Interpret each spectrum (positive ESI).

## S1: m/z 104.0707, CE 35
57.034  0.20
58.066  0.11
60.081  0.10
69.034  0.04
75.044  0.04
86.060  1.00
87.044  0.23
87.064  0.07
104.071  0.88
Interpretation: [M+H]+ of C4H9NO2; best candidate, uncertain: 3-aminoisobutanoic acid, CC(CN)C(=O)O. Eluted at 11.4 min.
Ranked candidates for C4H9NO2 [M+H]+: 3-aminoisobutanoic acid, CC(CN)C(=O)O: 0.61 | not listed: 0.39

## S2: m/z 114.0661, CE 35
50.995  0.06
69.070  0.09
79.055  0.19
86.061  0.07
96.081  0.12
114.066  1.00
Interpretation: The ion is C4H8N3O+. This scan alone may not settle the call. The spectrum may be mixed. Eluted at 11.5 min.

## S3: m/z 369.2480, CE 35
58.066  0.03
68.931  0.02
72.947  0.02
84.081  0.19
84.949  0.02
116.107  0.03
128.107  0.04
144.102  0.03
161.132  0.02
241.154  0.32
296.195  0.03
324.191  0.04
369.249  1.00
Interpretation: Assigned ions: 324.191 C16H26N3O4+, 296.195 C15H26N3O3+, 241.154 C12H21N2O3+, 144.102 C7H14NO2+, 128.107 C7H14NO+, 84.081 C5H10N+. Best ion formula, uncertain: C18H33N4O4+. Eluted at 11.5 min.

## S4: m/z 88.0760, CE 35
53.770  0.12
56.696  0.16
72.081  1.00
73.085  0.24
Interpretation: The ion is C4H10NO+. Eluted at 11.5 min.

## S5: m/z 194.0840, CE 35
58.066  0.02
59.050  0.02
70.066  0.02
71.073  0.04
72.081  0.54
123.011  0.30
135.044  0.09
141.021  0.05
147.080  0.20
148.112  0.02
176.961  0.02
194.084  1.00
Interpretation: Fragments: 123.011 C3H7O3S+, 72.081 C4H10N+. Best ion formula, uncertain: C7H16NO3S+. Eluted at 11.6 min.

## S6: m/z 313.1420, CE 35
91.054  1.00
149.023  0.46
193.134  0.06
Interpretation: [M+H]+ of C19H20O4; probably Benzyl butyl phthalate, CCCCOC(=O)c1ccccc1C(=O)OCc1ccccc1 or a near isomer. Likely class: Benzene and substituted derivatives. Eluted at 11.6 min.
Ranked candidates for C19H20O4 [M+H]+: Benzyl butyl phthalate, CCCCOC(=O)c1ccccc1C(=O)OCc1ccccc1: 0.86 | not listed: 0.14

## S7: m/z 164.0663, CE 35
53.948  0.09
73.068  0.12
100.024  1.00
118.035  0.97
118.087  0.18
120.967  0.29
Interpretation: Reads as magnesium adduct ion (MgC6H10N3O+). This scan alone may not settle the call. Eluted at 11.6 min.

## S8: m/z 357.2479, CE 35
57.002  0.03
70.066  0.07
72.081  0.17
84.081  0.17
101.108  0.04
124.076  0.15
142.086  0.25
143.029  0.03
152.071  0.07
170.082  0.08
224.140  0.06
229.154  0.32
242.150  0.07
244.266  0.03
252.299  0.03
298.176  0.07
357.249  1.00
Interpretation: Best ion formula, uncertain: C17H33N4O4+. This spectrum alone may not be enough to confirm it. Eluted at 11.7 min.

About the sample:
Source: Mus musculus
Mass spectrometer: Thermo Q Exactive Orbitrap
Genotype: wild type dam
Health: normal pregnancy (euglycemic)
Time: embryonic day 18
Material: fetal brain
Treatment: 13C-glucose infusion of dam for 3 hours
Sample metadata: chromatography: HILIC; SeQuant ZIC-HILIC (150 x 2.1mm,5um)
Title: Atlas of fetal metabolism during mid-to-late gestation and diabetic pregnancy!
